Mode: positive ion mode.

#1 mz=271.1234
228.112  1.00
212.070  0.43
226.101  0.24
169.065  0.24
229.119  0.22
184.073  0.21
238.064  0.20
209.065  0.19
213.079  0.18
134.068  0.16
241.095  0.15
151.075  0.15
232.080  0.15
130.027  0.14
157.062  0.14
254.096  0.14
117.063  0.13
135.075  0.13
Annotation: Precursor loses NH3 to 254.096, CH3NO to 226.101. RT 1.5 min.

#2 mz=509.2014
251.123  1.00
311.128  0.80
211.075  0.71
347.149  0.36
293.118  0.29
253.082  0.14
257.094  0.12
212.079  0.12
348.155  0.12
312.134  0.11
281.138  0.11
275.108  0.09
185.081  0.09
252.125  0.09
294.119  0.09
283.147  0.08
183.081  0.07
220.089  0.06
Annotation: Ion C25H33O11+, likely [M+H]+ of C25H32O11; structure open. RT 2.0 min.
Peak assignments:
185.081 = C9H13O4+
211.075 = C14H11O2+
281.138 = C15H21O5+
283.147 = C22H19+
311.128 = C19H19O4+
347.149 = C19H23O6+

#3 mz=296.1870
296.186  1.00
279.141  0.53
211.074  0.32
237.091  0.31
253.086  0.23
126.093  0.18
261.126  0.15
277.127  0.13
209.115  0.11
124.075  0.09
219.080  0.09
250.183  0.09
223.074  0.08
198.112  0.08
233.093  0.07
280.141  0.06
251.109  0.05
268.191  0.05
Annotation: Composition C16H26NO4+; not identified further. A better scan would help confirm this. Much of the strong signal is not assigned to this ion. RT 2.6 min.
